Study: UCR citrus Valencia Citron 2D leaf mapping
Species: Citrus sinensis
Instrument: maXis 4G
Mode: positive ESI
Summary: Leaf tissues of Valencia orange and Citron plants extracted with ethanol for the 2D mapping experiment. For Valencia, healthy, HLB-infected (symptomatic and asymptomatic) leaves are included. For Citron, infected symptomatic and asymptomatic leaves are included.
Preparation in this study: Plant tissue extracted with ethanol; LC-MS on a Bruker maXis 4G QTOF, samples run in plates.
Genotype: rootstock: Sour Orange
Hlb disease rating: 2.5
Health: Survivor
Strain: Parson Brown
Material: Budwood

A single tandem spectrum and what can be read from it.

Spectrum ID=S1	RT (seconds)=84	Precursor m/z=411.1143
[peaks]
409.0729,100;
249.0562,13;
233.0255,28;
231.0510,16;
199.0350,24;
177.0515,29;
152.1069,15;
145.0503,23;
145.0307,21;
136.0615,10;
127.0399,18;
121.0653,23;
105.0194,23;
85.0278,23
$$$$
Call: Mass differences fit C6H12O6 to 231.0510. No formula scored well. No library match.
